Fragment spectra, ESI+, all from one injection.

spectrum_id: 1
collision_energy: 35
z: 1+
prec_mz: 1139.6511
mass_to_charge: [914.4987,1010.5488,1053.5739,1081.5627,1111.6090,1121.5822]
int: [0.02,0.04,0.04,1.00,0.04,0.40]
ann: [null,null,null,"C56H82KN8O11+ (C4H10 lost)",null,null]
Assignment: Tentatively Aureobasidin A, CCC(C)C1NC(=O)C2CCCN2C(=O)C(Cc2ccccc2)N(C)C(=O)C(Cc2ccccc2)NC(=O)C(C(C)C)N(C)C(=O)C(C(C)CC)OC(=O)C(C(C)(C)O)N(C)C(=O)C(CC(C)C)NC(=O)C(C(C)C)N(C)C1=O or a related isomer (C60H92N8O11, [M+K]+). Another ion of the same compound would help confirm this. Estimated probability 0.64. Eluted at 54.7 min.

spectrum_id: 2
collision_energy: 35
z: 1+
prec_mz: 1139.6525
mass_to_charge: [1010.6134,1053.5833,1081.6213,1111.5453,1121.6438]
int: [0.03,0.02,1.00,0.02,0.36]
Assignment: Best ion formula, uncertain: C60H92KN8O11+. Another ion of the same compound would help confirm this. Eluted at 54.8 min.

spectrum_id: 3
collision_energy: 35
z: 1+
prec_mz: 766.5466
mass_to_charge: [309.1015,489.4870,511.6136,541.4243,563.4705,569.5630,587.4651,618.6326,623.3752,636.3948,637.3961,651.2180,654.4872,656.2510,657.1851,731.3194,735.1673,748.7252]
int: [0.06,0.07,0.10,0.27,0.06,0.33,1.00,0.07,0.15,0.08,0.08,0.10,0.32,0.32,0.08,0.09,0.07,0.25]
ann: [null,null,null,"C35H57O4+","C35H63O5+","C40H73O+ (C3H3NO9 lost)","C37H63O5+ (C6H13NO5 lost)",null,"C34H55O10+ (C9H21N lost)",null,"C35H57O10+ (C8H19N lost)",null,null,null,null,null,null,null]
Assignment: Best ion formula, uncertain: C43H76NO10+. Estimated probability 0.54. Eluted at 54.4 min.
Chance of each structure for C43H72O10 [M+NH4]+: CCCCCC(CCCCC(OC(C)=O)C1CCC(C2CCC(C(CCCCCCCCCCCCC3=CC(C)OC3=O)OC(C)=O)O2)O1)OC(C)=O 0.06; CCCCCCC(CCCC(OC(C)=O)C1CCC(C2CCC(C(CCCCCCCCCCCCC3=CC(C)OC3=O)OC(C)=O)O2)O1)OC(C)=O 0.05; Bullatacin triacetate, CCCCCCCCCCC(OC(C)=O)C1CCC(C2CCC(C(CCCCCCCCCCC(CC3=CC(C)OC3=O)OC(C)=O)OC(C)=O)O2)O1 0.04; other 0.85

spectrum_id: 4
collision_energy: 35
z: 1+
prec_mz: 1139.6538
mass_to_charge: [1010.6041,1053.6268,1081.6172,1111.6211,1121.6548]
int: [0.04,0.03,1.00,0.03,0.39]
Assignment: Best ion formula, uncertain: C60H92KN8O11+. Another ion of the same compound would help confirm this. Eluted at 54.7 min.

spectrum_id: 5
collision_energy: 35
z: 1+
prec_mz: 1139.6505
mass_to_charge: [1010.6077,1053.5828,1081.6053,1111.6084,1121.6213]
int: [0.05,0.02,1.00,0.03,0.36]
ann: ["C55H85KN7O8+ (C5H7NO3 lost)",null,null,null,null]
Assignment: Tentatively Aureobasidin A, CCC(C)C1NC(=O)C2CCCN2C(=O)C(Cc2ccccc2)N(C)C(=O)C(Cc2ccccc2)NC(=O)C(C(C)C)N(C)C(=O)C(C(C)CC)OC(=O)C(C(C)(C)O)N(C)C(=O)C(CC(C)C)NC(=O)C(C(C)C)N(C)C1=O or a related isomer (C60H92N8O11, [M+K]+). Another ion of the same compound would help confirm this. Estimated probability 0.68. Eluted at 54.9 min.

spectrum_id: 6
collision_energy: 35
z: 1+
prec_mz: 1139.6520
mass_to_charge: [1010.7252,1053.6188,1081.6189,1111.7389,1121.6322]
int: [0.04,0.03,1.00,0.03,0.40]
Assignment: Best ion formula, uncertain: C60H92KN8O11+. Another ion of the same compound would help confirm this. Eluted at 55.0 min.

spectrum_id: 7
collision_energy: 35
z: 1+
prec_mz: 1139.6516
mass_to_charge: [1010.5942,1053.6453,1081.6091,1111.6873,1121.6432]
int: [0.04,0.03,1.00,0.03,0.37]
ann: [null,null,null,null,"C60H90KN8O10+ (H2O lost)"]
Assignment: Tentatively Aureobasidin A, CCC(C)C1NC(=O)C2CCCN2C(=O)C(Cc2ccccc2)N(C)C(=O)C(Cc2ccccc2)NC(=O)C(C(C)C)N(C)C(=O)C(C(C)CC)OC(=O)C(C(C)(C)O)N(C)C(=O)C(CC(C)C)NC(=O)C(C(C)C)N(C)C1=O or a related isomer (C60H92N8O11, [M+K]+). Another ion of the same compound would help confirm this. Estimated probability 0.50. Eluted at 54.7 min.

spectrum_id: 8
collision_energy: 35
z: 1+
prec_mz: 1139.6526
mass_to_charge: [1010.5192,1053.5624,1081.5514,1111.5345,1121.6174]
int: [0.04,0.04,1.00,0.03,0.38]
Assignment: Best ion formula, uncertain: C60H92KN8O11+. Another ion of the same compound would help confirm this. Some main peaks are unassigned, so the spectrum may be mixed. Eluted at 54.9 min.

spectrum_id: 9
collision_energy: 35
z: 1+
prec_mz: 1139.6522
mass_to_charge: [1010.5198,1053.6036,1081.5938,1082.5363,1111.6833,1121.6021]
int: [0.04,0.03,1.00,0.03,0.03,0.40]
ann: ["C54H77KN5O11+ (C6H15N3 lost)",null,"C58H86KN6O11+ (C2H6N2 lost)",null,null,null]
Assignment: [M+K]+ of C60H92N8O11; probably Aureobasidin A, CCC(C)C1NC(=O)C2CCCN2C(=O)C(Cc2ccccc2)N(C)C(=O)C(Cc2ccccc2)NC(=O)C(C(C)C)N(C)C(=O)C(C(C)CC)OC(=O)C(C(C)(C)O)N(C)C(=O)C(CC(C)C)NC(=O)C(C(C)C)N(C)C1=O or a near isomer. Another ion of the same compound would help confirm this. Estimated probability 0.76. Eluted at 51.4 min.

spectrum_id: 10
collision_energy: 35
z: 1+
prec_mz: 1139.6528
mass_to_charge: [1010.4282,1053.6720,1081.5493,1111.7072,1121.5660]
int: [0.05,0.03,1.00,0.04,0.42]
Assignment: Best ion formula, uncertain: C60H92KN8O11+. Another ion of the same compound would help confirm this. Some main peaks are unassigned, so the spectrum may be mixed. Eluted at 54.9 min.

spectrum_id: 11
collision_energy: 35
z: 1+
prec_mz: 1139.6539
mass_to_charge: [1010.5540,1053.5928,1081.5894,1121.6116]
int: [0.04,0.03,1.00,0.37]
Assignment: Tentatively Aureobasidin A, CCC(C)C1NC(=O)C2CCCN2C(=O)C(Cc2ccccc2)N(C)C(=O)C(Cc2ccccc2)NC(=O)C(C(C)C)N(C)C(=O)C(C(C)CC)OC(=O)C(C(C)(C)O)N(C)C(=O)C(CC(C)C)NC(=O)C(C(C)C)N(C)C1=O or a related isomer (C60H92N8O11, [M+K]+). Another ion of the same compound would help confirm this. Estimated probability 0.50. Eluted at 54.7 min.

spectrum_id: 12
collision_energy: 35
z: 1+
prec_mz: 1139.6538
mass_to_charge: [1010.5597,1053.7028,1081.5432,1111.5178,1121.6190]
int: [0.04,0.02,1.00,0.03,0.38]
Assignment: Best ion formula, uncertain: C60H92KN8O11+. Another ion of the same compound would help confirm this. Some main peaks are unassigned, so the spectrum may be mixed. Eluted at 54.8 min.

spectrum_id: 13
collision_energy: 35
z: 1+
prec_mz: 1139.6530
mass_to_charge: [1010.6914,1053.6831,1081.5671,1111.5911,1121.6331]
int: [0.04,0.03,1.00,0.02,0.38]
ann: [null,null,"C56H82KN8O11+ (C4H10 lost)",null,"C60H90KN8O10+ (H2O lost)"]
Assignment: Tentatively Aureobasidin A, CCC(C)C1NC(=O)C2CCCN2C(=O)C(Cc2ccccc2)N(C)C(=O)C(Cc2ccccc2)NC(=O)C(C(C)C)N(C)C(=O)C(C(C)CC)OC(=O)C(C(C)(C)O)N(C)C(=O)C(CC(C)C)NC(=O)C(C(C)C)N(C)C1=O or a related isomer (C60H92N8O11, [M+K]+). Another ion of the same compound would help confirm this. Estimated probability 0.50. Eluted at 54.8 min.

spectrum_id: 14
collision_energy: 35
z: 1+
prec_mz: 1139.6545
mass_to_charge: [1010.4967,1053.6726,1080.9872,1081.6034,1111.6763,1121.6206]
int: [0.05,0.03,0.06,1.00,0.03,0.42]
ann: ["C52H73KN7O11+ (C8H19N lost)",null,null,null,null,null]
Assignment: Tentatively Aureobasidin A, CCC(C)C1NC(=O)C2CCCN2C(=O)C(Cc2ccccc2)N(C)C(=O)C(Cc2ccccc2)NC(=O)C(C(C)C)N(C)C(=O)C(C(C)CC)OC(=O)C(C(C)(C)O)N(C)C(=O)C(CC(C)C)NC(=O)C(C(C)C)N(C)C1=O or a related isomer (C60H92N8O11, [M+K]+). Another ion of the same compound would help confirm this. Estimated probability 0.66. Eluted at 54.9 min.

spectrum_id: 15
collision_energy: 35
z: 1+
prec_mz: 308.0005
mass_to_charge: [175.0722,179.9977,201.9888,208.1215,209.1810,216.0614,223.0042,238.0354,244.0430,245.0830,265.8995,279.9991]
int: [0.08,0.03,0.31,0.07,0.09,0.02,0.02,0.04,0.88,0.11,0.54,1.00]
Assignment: Reads as inorganic or metal-containing ion. This scan alone may not settle the call. Estimated probability 0.78. Eluted at 55.1 min.

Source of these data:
Organism listed for the study: Brassica oleracea var. capitata
Mass spectrometer: LTQ-FT (Thermo Fisher Scientific)
Sample: tissue: leaf; cultivar: Hatukoi; organism: Brassica oleracea var. capitata
Title: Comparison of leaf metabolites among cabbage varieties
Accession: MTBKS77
